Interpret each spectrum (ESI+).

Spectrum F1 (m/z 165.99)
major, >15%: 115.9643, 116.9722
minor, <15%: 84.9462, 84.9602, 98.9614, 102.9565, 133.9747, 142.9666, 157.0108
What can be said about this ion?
Reads as inorganic or metal-containing ion. Estimated probability 0.80. tR 5.6 min.

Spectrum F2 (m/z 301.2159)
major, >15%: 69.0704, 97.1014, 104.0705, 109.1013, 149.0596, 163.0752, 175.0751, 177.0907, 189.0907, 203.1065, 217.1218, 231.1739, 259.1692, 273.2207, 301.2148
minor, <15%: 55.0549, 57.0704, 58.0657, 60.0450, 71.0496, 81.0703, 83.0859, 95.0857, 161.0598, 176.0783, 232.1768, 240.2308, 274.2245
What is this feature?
Small ions: 109.1013 C8H13+, 97.1014 C7H13+, 95.0857 C7H11+, 81.0703 C6H9+, 71.0496 C4H7O+, 69.0704 C5H9+, 60.0450 C2H6NO+, 58.0657 C3H8N+, 57.0704 C4H9+. tR 5.5 min.

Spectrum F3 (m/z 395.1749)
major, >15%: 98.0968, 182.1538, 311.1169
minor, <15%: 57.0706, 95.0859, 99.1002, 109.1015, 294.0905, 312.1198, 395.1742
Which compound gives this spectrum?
Small ions: 98.0968 C6H12N+. tR 5.5 min.

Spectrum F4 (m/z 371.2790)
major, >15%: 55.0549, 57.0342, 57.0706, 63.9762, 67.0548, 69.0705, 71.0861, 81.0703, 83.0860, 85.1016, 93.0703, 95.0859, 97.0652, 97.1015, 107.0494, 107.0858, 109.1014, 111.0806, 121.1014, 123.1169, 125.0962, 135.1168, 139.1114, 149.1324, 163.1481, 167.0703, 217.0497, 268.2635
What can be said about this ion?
Small ions: 163.1481 C12H19+, 149.1324 C11H17+, 125.0962 C8H13O+, 123.1169 C9H15+, 111.0806 C7H11O+, 109.1014 C8H13+, 107.0858 C8H11+, 107.0494 C7H7O+, 97.1015 C7H13+, 97.0652 C6H9O+, 95.0859 C7H11+, 93.0703 C7H9+, 85.1016 C6H13+, 83.0860 C6H11+, 81.0703 C6H9+, 71.0861 C5H11+, 69.0705 C5H9+, 67.0548 C5H7+. tR 5.6 min.

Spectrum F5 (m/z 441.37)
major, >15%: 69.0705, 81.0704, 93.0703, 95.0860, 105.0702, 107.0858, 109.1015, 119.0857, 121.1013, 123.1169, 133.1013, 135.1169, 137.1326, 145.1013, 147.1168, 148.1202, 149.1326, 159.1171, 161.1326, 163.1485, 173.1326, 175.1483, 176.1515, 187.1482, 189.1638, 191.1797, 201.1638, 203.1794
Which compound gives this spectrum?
Small ions: 173.1326 C13H17+, 163.1485 C12H19+, 161.1326 C12H17+, 159.1171 C12H15+, 149.1326 C11H17+, 147.1168 C11H15+, 145.1013 C11H13+, 137.1326 C10H17+, 123.1169 C9H15+, 119.0857 C9H11+, 109.1015 C8H13+, 107.0858 C8H11+, 105.0702 C8H9+, 95.0860 C7H11+, 93.0703 C7H9+, 81.0704 C6H9+, 69.0705 C5H9+. tR 5.6 min.

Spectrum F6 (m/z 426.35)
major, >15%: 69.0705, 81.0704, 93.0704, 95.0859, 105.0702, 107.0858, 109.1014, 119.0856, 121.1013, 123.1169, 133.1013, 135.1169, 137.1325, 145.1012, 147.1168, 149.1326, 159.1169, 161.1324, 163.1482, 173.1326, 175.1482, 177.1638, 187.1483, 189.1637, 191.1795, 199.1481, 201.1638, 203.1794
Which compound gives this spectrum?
Small ions: 173.1326 C13H17+, 163.1482 C12H19+, 161.1324 C12H17+, 159.1169 C12H15+, 149.1326 C11H17+, 147.1168 C11H15+, 145.1012 C11H13+, 137.1325 C10H17+, 123.1169 C9H15+, 119.0856 C9H11+, 109.1014 C8H13+, 107.0858 C8H11+, 105.0702 C8H9+, 95.0859 C7H11+, 93.0704 C7H9+, 81.0704 C6H9+, 69.0705 C5H9+. tR 5.6 min.

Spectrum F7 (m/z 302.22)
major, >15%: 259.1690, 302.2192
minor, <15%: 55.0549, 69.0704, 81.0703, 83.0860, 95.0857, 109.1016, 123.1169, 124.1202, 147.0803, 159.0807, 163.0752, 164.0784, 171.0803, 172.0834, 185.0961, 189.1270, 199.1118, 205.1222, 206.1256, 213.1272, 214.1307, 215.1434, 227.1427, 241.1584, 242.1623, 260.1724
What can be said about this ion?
Ion formula probably C20H29O2+. What was isolated is the M+1 isotope of that ion. Estimated probability 0.79. tR 5.6 min.

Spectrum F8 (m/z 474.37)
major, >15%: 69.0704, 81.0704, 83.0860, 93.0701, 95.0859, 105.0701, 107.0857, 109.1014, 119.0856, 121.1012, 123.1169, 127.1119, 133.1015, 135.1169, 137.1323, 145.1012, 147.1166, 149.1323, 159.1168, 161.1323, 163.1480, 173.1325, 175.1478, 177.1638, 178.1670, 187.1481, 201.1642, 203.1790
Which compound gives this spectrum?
Small ions: 173.1325 C13H17+, 163.1480 C12H19+, 161.1323 C12H17+, 159.1168 C12H15+, 149.1323 C11H17+, 147.1166 C11H15+, 145.1012 C11H13+, 137.1323 C10H17+, 127.1119 C8H15O+, 123.1169 C9H15+, 119.0856 C9H11+, 109.1014 C8H13+, 107.0857 C8H11+, 105.0701 C8H9+, 95.0859 C7H11+, 93.0701 C7H9+, 83.0860 C6H11+, 81.0704 C6H9+, 69.0704 C5H9+. tR 5.5 min.

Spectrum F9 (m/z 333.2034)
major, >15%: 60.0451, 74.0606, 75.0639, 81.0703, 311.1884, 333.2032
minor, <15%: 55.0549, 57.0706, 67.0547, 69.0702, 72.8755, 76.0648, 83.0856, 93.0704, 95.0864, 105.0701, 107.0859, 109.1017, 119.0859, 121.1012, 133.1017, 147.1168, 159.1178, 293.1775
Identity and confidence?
Small ions: 147.1168 C11H15+, 119.0859 C9H11+, 109.1017 C8H13+, 107.0859 C8H11+, 105.0701 C8H9+, 93.0704 C7H9+, 83.0856 C6H11+, 81.0703 C6H9+, 74.0606 C3H8NO+, 69.0702 C5H9+, 67.0547 C5H7+. tR 5.5 min.

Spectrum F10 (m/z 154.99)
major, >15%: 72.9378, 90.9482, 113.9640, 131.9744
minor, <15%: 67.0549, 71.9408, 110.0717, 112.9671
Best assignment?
Reads as inorganic or metal-containing ion. Estimated probability 0.80. tR 5.7 min.

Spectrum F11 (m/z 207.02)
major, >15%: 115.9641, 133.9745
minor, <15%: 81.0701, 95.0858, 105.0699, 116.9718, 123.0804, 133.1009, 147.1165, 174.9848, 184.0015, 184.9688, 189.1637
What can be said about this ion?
Reads as inorganic or metal-containing ion. This scan alone may not settle the call. Estimated probability 0.78. tR 5.5 min.

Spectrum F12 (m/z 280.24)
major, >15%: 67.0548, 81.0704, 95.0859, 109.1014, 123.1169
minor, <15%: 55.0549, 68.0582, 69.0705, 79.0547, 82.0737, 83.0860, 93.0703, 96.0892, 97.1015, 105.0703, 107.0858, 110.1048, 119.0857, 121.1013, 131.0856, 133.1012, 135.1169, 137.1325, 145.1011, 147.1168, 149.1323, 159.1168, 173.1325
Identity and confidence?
Small ions: 149.1323 C11H17+, 137.1325 C10H17+, 123.1169 C9H15+, 109.1014 C8H13+, 107.0858 C8H11+, 95.0859 C7H11+, 93.0703 C7H9+, 83.0860 C6H11+, 81.0704 C6H9+, 79.0547 C6H7+, 69.0705 C5H9+, 67.0548 C5H7+. tR 5.6 min.

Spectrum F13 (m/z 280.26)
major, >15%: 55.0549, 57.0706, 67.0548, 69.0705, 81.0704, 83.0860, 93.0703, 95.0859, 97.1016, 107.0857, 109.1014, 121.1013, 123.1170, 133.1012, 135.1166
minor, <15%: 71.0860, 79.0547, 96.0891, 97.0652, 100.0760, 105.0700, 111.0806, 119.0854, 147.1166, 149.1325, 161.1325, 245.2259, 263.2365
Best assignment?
Small ions: 79.0547 C6H7+, 71.0860 C5H11+, 69.0705 C5H9+, 67.0548 C5H7+. tR 5.5 min.

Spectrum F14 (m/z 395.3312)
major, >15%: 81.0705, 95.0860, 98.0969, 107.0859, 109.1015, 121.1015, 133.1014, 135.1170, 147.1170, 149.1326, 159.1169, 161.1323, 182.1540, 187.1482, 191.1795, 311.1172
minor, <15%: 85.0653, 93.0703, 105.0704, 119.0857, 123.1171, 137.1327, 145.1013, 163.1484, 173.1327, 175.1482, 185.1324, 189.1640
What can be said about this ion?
Small ions: 173.1327 C13H17+, 163.1484 C12H19+, 161.1323 C12H17+, 159.1169 C12H15+, 149.1326 C11H17+, 147.1170 C11H15+, 145.1013 C11H13+, 137.1327 C10H17+, 123.1171 C9H15+, 119.0857 C9H11+, 109.1015 C8H13+, 107.0859 C8H11+, 105.0704 C8H9+, 98.0969 C6H12N+, 95.0860 C7H11+, 93.0703 C7H9+, 85.0653 C5H9O+, 81.0705 C6H9+. tR 5.6 min.

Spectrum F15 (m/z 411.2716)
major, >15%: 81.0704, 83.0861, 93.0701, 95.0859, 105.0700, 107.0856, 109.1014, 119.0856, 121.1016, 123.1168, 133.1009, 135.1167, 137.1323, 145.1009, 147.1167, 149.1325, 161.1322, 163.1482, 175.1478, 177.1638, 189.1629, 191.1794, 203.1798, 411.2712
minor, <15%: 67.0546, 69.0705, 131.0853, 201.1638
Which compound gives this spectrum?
Small ions: 163.1482 C12H19+, 149.1325 C11H17+, 147.1167 C11H15+, 145.1009 C11H13+, 137.1323 C10H17+, 131.0853 C10H11+, 123.1168 C9H15+, 119.0856 C9H11+, 109.1014 C8H13+, 107.0856 C8H11+, 105.0700 C8H9+, 95.0859 C7H11+, 93.0701 C7H9+, 83.0861 C6H11+, 81.0704 C6H9+, 67.0546 C5H7+. tR 5.6 min.

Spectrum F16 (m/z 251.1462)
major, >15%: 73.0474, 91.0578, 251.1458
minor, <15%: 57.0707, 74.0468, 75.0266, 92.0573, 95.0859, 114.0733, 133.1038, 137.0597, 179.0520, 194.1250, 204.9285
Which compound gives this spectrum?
Reads as metal adduct ion. Estimated probability 0.86. tR 5.6 min.

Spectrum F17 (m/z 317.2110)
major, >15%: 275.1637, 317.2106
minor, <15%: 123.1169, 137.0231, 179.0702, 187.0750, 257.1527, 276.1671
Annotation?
Small ions: 137.0231 C7H5O3+, 123.1169 C9H15+. tR 5.5 min.

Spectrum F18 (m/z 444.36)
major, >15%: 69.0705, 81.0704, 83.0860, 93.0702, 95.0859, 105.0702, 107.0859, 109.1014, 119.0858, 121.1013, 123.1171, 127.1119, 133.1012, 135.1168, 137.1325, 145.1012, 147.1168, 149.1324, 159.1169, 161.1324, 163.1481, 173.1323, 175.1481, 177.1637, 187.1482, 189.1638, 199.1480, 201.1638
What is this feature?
Small ions: 173.1323 C13H17+, 163.1481 C12H19+, 161.1324 C12H17+, 159.1169 C12H15+, 149.1324 C11H17+, 147.1168 C11H15+, 145.1012 C11H13+, 137.1325 C10H17+, 127.1119 C8H15O+, 123.1171 C9H15+, 119.0858 C9H11+, 109.1014 C8H13+, 107.0859 C8H11+, 105.0702 C8H9+, 95.0859 C7H11+, 93.0702 C7H9+, 83.0860 C6H11+, 81.0704 C6H9+, 69.0705 C5H9+. tR 5.6 min.

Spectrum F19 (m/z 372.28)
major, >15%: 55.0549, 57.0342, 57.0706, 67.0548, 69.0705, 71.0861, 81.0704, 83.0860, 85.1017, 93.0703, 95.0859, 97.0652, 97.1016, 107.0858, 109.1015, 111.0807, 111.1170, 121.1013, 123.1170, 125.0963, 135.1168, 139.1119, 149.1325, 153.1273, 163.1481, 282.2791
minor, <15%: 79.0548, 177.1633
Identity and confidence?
Small ions: 163.1481 C12H19+, 153.1273 C10H17O+, 149.1325 C11H17+, 139.1119 C9H15O+, 125.0963 C8H13O+, 123.1170 C9H15+, 111.1170 C8H15+, 111.0807 C7H11O+, 109.1015 C8H13+, 107.0858 C8H11+, 97.1016 C7H13+, 97.0652 C6H9O+, 95.0859 C7H11+, 93.0703 C7H9+, 85.1017 C6H13+, 83.0860 C6H11+, 81.0704 C6H9+, 79.0548 C6H7+, 71.0861 C5H11+, 69.0705 C5H9+, 67.0548 C5H7+. tR 5.6 min.

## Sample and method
Organism or sample type: Euphorbiaceae
Instrument: Q-Exactive Plus
Preparation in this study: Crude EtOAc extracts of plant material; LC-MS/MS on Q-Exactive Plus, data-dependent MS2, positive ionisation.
Sample metadata: material: plant crude extract; extract: ethyl acetate; method: Q-Exactive Plus, ddMS2, positive mode; setting: New Caledonia
Study: New Caledonian Euphorbiaceae part2
